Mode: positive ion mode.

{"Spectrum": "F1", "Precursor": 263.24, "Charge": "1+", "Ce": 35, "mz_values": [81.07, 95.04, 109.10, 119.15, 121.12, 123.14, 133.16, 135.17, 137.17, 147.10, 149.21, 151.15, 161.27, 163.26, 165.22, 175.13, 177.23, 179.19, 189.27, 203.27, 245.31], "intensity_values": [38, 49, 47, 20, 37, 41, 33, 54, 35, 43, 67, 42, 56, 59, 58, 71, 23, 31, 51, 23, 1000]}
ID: Best ion formula, uncertain: C18H31O+. This spectrum alone may not be enough to confirm it. RT 51.3 min.

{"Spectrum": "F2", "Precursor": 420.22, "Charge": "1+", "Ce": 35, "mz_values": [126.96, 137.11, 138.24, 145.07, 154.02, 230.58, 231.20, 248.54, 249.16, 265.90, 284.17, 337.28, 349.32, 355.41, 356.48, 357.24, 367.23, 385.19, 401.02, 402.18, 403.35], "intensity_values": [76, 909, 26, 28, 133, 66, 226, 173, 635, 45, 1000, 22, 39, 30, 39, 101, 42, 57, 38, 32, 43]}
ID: Best ion formula, uncertain: C19H34NO9+. This spectrum alone may not be enough to confirm it. (p = 0.55). RT 30.4 min.

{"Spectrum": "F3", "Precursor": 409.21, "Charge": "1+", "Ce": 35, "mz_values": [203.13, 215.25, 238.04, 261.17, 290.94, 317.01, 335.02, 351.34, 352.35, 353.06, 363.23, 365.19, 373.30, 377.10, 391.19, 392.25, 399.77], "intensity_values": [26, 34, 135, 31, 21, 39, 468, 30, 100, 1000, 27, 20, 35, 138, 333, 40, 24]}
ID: Best ion formula, uncertain: C19H29N4O6+. This spectrum alone may not be enough to confirm it. RT 24.8 min.

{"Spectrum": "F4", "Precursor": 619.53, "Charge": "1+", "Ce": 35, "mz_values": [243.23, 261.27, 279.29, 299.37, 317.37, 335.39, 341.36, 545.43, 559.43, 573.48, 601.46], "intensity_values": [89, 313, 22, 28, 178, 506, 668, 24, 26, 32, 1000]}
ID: Best ion formula, uncertain: C39H71O5+. This spectrum alone may not be enough to confirm it. RT 52.1 min.

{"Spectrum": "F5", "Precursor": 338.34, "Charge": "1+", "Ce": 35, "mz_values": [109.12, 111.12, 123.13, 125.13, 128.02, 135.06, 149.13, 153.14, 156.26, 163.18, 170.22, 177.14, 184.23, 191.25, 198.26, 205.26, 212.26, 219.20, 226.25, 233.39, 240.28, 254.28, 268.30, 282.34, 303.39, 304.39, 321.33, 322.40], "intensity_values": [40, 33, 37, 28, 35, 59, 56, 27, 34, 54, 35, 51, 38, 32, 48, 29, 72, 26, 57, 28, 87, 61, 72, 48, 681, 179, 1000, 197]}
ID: Best ion formula, uncertain: C22H44NO+. This spectrum alone may not be enough to confirm it. RT 45.1 min.

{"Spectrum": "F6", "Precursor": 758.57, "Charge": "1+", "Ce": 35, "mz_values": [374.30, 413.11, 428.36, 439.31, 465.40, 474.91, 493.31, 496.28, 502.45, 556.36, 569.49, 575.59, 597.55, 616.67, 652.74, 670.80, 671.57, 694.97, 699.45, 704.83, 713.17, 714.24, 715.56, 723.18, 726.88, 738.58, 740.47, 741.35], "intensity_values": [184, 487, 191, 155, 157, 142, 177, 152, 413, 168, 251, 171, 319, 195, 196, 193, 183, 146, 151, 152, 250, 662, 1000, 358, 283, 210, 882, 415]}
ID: Best ion formula, uncertain: C42H81NO8P+. This spectrum alone may not be enough to confirm it. RT 31.5 min.

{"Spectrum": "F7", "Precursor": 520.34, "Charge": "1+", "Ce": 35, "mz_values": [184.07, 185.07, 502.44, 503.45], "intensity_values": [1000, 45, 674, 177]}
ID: Best ion formula, uncertain: C26H51NO7P+. This spectrum alone may not be enough to confirm it. RT 44.2 min.

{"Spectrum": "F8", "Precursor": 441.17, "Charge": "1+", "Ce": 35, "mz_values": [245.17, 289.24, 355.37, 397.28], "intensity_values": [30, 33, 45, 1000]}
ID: Best ion formula, uncertain: C19H30NaO10+. This spectrum alone may not be enough to confirm it. RT 23.6 min.

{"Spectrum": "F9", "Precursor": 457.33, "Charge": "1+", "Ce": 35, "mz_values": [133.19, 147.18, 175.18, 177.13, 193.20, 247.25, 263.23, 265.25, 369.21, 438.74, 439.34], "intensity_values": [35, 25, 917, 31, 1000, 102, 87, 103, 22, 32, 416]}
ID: Best ion formula, uncertain: C29H45O4+. This spectrum alone may not be enough to confirm it. RT 50.4 min.

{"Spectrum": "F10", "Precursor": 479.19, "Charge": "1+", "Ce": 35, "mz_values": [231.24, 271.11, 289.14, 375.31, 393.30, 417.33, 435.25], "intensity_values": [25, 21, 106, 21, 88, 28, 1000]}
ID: Best ion formula, uncertain: C22H32NaO10+. This spectrum alone may not be enough to confirm it. RT 25.3 min.

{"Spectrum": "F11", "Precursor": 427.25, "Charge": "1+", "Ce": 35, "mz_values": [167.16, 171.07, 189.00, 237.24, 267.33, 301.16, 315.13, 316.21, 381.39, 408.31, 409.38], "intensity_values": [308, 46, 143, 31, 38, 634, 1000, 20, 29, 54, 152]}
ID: Best ion formula, uncertain: C24H36NaO5+. This spectrum alone may not be enough to confirm it. RT 51.3 min.

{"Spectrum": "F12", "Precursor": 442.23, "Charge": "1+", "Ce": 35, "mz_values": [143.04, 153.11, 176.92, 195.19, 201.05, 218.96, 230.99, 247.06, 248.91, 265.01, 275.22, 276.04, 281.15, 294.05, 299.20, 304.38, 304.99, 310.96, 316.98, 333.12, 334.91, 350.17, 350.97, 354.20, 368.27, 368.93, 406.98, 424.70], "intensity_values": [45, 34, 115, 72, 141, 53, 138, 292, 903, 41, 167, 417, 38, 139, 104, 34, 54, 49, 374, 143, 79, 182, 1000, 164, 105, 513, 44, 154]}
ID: Best ion formula, uncertain: C19H32N5O7+. This spectrum alone may not be enough to confirm it. RT 28.5 min.

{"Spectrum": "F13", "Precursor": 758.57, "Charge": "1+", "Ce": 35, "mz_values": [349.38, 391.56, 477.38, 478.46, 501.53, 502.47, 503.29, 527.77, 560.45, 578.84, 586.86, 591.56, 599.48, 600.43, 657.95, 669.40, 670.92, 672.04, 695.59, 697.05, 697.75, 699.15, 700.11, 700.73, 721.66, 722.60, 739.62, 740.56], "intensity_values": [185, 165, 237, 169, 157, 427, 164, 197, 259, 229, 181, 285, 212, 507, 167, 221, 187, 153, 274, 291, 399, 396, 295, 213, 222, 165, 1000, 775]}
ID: Best ion formula, uncertain: C42H81NO8P+. This spectrum alone may not be enough to confirm it. RT 53.0 min.

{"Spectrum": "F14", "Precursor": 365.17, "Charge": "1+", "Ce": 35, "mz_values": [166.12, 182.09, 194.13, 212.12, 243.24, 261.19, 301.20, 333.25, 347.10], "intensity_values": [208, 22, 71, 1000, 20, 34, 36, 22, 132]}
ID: Best ion formula, uncertain: C18H25N2O6+. This spectrum alone may not be enough to confirm it. (p = 0.55). RT 23.6 min.

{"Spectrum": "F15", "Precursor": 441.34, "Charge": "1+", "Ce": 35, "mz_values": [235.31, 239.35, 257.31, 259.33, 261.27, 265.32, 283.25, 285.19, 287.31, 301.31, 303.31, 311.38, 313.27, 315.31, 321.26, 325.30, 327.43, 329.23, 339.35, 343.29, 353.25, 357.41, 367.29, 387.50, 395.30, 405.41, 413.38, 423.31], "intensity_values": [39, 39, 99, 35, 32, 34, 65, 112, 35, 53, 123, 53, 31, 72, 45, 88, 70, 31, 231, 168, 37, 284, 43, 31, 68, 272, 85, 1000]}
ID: Best ion formula, uncertain: C29H45O3+. This spectrum alone may not be enough to confirm it. RT 50.2 min.

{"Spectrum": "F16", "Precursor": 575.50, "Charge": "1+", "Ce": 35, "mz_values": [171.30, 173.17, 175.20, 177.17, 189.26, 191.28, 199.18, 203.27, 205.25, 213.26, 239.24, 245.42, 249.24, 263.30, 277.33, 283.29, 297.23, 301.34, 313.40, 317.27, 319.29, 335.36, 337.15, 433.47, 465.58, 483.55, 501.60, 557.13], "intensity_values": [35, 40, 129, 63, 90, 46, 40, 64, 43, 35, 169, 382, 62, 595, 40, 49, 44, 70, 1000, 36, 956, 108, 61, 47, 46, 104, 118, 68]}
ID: Best ion formula, uncertain: C37H67O4+. This spectrum alone may not be enough to confirm it. RT 57.0 min.

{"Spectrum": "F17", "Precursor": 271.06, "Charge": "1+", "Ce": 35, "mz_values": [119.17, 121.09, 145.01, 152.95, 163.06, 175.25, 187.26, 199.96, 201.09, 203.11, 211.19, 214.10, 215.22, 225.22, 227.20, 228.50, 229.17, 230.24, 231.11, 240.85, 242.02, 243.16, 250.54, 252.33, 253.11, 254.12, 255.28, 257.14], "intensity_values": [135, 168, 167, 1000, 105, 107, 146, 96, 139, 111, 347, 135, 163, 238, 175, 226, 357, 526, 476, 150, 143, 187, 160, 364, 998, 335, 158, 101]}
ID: Best ion formula, uncertain: C15H11O5+. This spectrum alone may not be enough to confirm it. RT 32.0 min.

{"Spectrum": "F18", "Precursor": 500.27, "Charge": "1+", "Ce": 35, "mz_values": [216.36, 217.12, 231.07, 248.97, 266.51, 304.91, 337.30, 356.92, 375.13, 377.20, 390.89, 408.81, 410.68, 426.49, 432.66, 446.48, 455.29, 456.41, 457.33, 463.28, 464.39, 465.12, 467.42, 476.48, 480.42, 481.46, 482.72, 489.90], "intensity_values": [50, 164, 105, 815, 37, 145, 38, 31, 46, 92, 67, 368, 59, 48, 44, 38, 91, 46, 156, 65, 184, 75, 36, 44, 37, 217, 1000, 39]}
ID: Best ion formula, uncertain: C22H38N5O8+. This spectrum alone may not be enough to confirm it. RT 27.3 min.

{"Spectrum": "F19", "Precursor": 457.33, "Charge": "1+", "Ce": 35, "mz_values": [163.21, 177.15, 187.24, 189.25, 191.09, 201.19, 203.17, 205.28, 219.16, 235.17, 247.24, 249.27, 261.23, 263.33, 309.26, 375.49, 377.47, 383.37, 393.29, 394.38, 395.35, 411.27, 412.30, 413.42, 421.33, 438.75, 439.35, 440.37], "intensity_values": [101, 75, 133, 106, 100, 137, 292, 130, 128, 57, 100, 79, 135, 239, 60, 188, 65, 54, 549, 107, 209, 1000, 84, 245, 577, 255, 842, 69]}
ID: Best ion formula, uncertain: C29H45O4+. This spectrum alone may not be enough to confirm it. RT 33.7 min.

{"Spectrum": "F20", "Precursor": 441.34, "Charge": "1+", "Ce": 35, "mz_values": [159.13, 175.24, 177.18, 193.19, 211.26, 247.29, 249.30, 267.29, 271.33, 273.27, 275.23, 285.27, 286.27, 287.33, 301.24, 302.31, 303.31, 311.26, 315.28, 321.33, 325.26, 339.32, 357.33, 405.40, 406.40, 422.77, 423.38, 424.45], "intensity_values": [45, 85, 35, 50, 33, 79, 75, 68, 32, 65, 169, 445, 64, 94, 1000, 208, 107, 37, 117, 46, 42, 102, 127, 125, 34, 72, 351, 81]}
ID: Best ion formula, uncertain: C29H45O3+. This spectrum alone may not be enough to confirm it. RT 52.9 min.

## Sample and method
Listed for the study as a whole: Medicago truncatula, blank sample
MS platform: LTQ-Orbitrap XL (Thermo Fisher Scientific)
Sample metadata: organism: Medicago truncatula; treatment: 34S-labeled; tissue: shoot
Dataset: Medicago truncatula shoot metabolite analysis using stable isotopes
